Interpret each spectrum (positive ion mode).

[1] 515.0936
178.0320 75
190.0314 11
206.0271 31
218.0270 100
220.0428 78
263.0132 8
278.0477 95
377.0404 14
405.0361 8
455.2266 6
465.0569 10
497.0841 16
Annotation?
Candidate ion formulas, none certain: C24H23N2O7S2+ (93% of fragment height). Neutral losses: H2O to 497.0841. RT 5.2 min.

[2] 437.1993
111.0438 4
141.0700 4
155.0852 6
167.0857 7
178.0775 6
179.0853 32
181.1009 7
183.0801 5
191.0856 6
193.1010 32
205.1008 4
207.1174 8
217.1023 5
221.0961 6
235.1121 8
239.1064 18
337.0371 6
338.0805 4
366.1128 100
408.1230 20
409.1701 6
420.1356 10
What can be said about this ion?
Candidate ion formulas, none certain: C23H33O6S+ (78% of fragment height). Low-mass fragments fit 155.0852 C12H11+. RT 5.3 min.

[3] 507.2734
129.0699 19 C10H9+
141.0697 12 C11H9+
143.0854 19 C11H11+
145.0646 16 C10H9O+
149.0596 7 C9H9O2+
153.0699 19 C12H9+
155.0488 20 C11H7O+
155.0856 9 C12H11+
157.0648 10 C11H9O+
163.0750 6 C10H11O2+
167.0851 6 C13H11+
169.0646 41 C12H9O+
171.0802 46 C12H11O+
175.1118 6 C12H15O+
179.0849 16 C14H11+
179.1063 10 C11H15O2+
181.0650 13 C13H9O+
187.0754 7 C12H11O2+
189.0911 8 C12H13O2+
191.1062 15 C12H15O2+
197.0594 9 C13H9O2+
199.0749 26 C13H11O2+
207.1380 6 C13H19O2+
209.0965 10 C15H13O+
215.0704 27 C13H11O3+
217.0861 8 C13H13O3+
221.1172 55 C13H17O3+
249.1859 10
251.1635 9 C15H23O3+
252.0029 10
261.1849 14 C17H25O2+
263.2002 8 C17H27O2+
275.2000 23 C18H27O2+
291.1949 100 C18H27O3+
489.1517 33
507.2724 8 C31H39O6+ precursor
Identity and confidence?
Ion formula probably C31H39O6+. RT 5.3 min.

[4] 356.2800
81.0703 7 C6H9+
83.0855 6 C6H11+
88.0761 7
89.0597 34
93.0698 8 C7H9+
95.0856 6 C7H11+
102.0913 6
107.0858 5 C8H11+
109.1010 7 C8H13+
121.0647 71 C8H9O+
133.0857 17
163.1481 4 C12H19+
165.0908 54 C10H13O2+
209.1165 5
226.2166 7 C14H28NO+
227.1278 100 C12H19O4+
What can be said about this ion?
[M+NH4]+ of C20H34O4; best candidate, uncertain: CC(C)(C)CC(C)(C)c1ccc(OCCOCCOCCO)cc1. RT 5.3 min.
Structure candidates for C20H34O4 [M+NH4]+, most likely first: CC(C)(C)CC(C)(C)c1ccc(OCCOCCOCCO)cc1 (61%) | CCCCCC(C)(C)c1ccc(OCCOCCOCCO)cc1 (6%) | other (33%)

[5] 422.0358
256.9929 6 C13H6ClN2S+
341.0625 1
376.0302 10 C20H11ClN3OS+ (CH2O2 lost)
404.0250 21 C21H11ClN3O2S+ (H2O lost)
422.0356 100 C21H13ClN3O3S+ precursor
Identity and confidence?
Ion formula probably C21H13ClN3O3S+. RT 5.3 min.

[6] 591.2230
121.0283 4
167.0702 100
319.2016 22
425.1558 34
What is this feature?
No confident match or formula. RT 5.3 min.

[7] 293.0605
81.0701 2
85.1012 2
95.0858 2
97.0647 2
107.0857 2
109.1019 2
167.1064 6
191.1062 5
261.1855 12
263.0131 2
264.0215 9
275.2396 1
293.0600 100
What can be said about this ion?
Low-mass fragments fit 107.0857 C8H11+, 97.0647 C6H9O+, 95.0858 C7H11+, 85.1012 C6H13+, 81.0701 C6H9+. RT 5.3 min.

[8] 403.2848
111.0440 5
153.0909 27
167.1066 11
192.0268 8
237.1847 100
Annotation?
Candidate ion formulas, none certain: C25H39O4+ (83% of fragment height). Under C25H39O4+: assigned ions: 237.1847 C15H25O2+, 167.1066 C10H15O2+, 153.0909 C9H13O2+, 111.0440 C6H7O2+. RT 5.3 min.

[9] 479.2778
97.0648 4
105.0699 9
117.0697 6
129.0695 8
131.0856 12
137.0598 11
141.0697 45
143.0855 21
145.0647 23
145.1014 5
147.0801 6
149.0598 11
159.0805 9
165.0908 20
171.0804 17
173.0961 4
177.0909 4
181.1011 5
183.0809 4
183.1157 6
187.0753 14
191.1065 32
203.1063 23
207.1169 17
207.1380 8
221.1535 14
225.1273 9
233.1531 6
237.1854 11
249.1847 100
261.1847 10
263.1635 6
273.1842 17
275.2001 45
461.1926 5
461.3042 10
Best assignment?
Candidate ion formulas, none certain: C30H39O5+ (97% of fragment height). Low-mass fragments fit 143.0855 C11H11+, 141.0697 C11H9+, 131.0856 C10H11+, 129.0695 C10H9+, 117.0697 C9H9+, 105.0699 C8H9+. RT 5.3 min.

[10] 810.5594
85.1013 9 C6H13+
87.0441 31 C4H7O2+
89.0596 100 C4H9O2+
107.0493 4 C7H7O+
121.0647 18 C8H9O+
131.0701 9 C6H11O3+
133.0857 59 C6H13O3+
135.0800 6 C9H11O+
147.0799 6 C10H11O+
149.0962 8 C10H13O+
152.1201 4
165.0894 5
177.1120 9 C8H17O4+
247.2058 21 C17H27O+
291.2316 24 C19H31O2+
567.9153 4
586.6595 4
664.6681 4
What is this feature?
[M+NH4]+ of C41H76O14; a weak lead is CCCCCCCCCc1ccc(OCCOCCOCCOCCOCCOCCOCCOCCOCCOCCOCCOCCOCCO)cc1 or something close to it. RT 5.3 min.
Structure candidates for C41H76O14 [M+NH4]+, most likely first: CCCCCCCCCc1ccc(OCCOCCOCCOCCOCCOCCOCCOCCOCCOCCOCCOCCOCCO)cc1 (23%) | CCCCCCC(C)(C)c1ccc(OCCOCCOCCOCCOCCOCCOCCOCCOCCOCCOCCOCCOCCO)cc1 (5%) | CCC(C)CCC(CC)c1ccc(OCCOCCOCCOCCOCCOCCOCCOCCOCCOCCOCCOCCOCCO)cc1 (5%) | CCCCCC(C)(CC)c1ccc(OCCOCCOCCOCCOCCOCCOCCOCCOCCOCCOCCOCCOCCO)cc1 (3%) | other (64%)

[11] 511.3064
131.0491 5 C9H7O+
131.0854 17 C10H11+
147.0437 5 C9H7O2+
155.0852 5 C12H11+
157.1010 6 C12H13+
159.0801 6 C11H11O+
169.1011 5 C13H13+
175.1116 27 C12H15O+
189.0908 26 C12H13O2+
193.0496 4 C10H9O4+
197.0958 4 C14H13O+
203.1062 8 C13H15O2+
217.0429 6
231.1378 14 C15H19O2+
231.1730 4
235.0962 20 C13H15O4+
257.1167 6 C16H17O3+
263.1998 5 C17H27O2+
273.1844 84 C18H25O2+
275.1275 11 C16H19O4+
319.1899 100 C19H27O4+
What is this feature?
Ion formula probably C31H43O6+. A better scan would help confirm this. RT 5.3 min.

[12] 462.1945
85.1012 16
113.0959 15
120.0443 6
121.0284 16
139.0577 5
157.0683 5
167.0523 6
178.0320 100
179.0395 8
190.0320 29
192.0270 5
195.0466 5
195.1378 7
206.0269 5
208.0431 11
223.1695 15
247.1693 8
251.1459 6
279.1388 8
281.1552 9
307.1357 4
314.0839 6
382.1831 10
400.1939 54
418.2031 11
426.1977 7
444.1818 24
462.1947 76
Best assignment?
Candidate ion formulas, none certain: C24H32NO6S+ (93% of fragment height). Under C24H32NO6S+: assigned ions: 444.1818 C24H30NO5S+, 418.2031 C23H32NO4S+, 400.1939 C23H30NO3S+, 382.1831 C23H28NO2S+, 314.0839 C17H16NO3S+, 307.1357 C17H23O3S+, 279.1388 C19H19O2+, 251.1459 C15H23OS+, 247.1693 C16H23O2+, 223.1695 C14H23O2+, 208.0431 C10H10NO2S+, 206.0269 C10H8NO2S+, 195.1378 C12H19O2+, 195.0466 C10H11O2S+, 190.0320 C10H8NOS+, 178.0320 C9H8NOS+, 167.0523 C9H11OS+, 157.0683 C8H13OS+, 139.0577 C8H11S+, 121.0284 C7H5O2+, 120.0443 C7H6NO+, 113.0959 C7H13O+, 85.1012 C6H13+. Neutral losses: CO2 to 418.2031. RT 5.3 min.

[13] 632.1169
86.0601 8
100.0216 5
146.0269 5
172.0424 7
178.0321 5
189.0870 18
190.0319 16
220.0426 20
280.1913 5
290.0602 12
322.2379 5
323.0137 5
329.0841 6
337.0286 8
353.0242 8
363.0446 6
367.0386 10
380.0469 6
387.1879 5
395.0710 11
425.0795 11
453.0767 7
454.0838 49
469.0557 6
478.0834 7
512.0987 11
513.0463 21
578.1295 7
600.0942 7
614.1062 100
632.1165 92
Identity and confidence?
Candidate ion formulas, none certain: C21H25F3N3O16+ (97% of fragment height). Neutral losses: H2O to 614.1062. Low-mass fragments fit 86.0601 C4H8NO+. RT 5.4 min.

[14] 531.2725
173.0923 12
313.1765 24 C18H26NaO3+
357.1670 7 C19H26NaO5+
469.2708 28 C30H38NaO3+ (CH2O3 lost)
487.2812 100 C30H40NaO4+ (CO2 lost)
513.2605 25 C31H38NaO5+ (H2O lost)
531.2712 25 C31H40NaO6+ precursor
Identity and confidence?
Ion formula probably C31H40NaO6+. This ion alone may not settle the call. RT 5.4 min.

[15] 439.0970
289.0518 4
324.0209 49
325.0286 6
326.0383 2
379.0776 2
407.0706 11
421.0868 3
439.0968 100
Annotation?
Candidate ion formulas, none certain: C18H19N2O11+ (92% of fragment height); C24H21Cl2N2O2+ (98% of fragment height). If right, neutral C18H18N2O11, [M+H]+. Under C18H19N2O11+: assigned ions: 421.0868 C18H17N2O10+, 407.0706 C17H15N2O10+, 379.0776 C16H15N2O9+, 325.0286 C12H9N2O9+, 289.0518 C6H13N2O11+. Neutral losses: CH4O to 407.0706. RT 5.4 min.

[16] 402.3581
178.0319 21
283.2625 100 C18H35O2+
402.3573 20 C23H48NO4+ precursor
What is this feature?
[M]+ of C23H48NO4; a weak lead is 2-hexadecanoyloxyethyl-bis(2-hydroxyethyl)-methylazanium, CCCCCCCCCCCCCCCC(=O)OCC[N+](C)(CCO)CCO or something close to it. RT 5.4 min.
Structure candidates, most likely first: 2-hexadecanoyloxyethyl-bis(2-hydroxyethyl)-methylazanium, CCCCCCCCCCCCCCCC(=O)OCC[N+](C)(CCO)CCO as [M]+ (67%) | 2-[2-[2-(methylamino)ethoxy]ethoxy]ethyl hexadecanoate, CCCCCCCCCCCCCCCC(=O)OCCOCCOCCNC as [M+H]+ (3%) | other (30%)

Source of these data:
Source: Pseudomonas
Instrument: Q Exactive
Preparation in this study: Crude Pseudomonas extract fractionated by SPE (20-100%) and numbered chromatographic fractions; LC-MS/MS on a Q Exactive.
Fraction: 18
Dataset: Fractions Pseudomonas
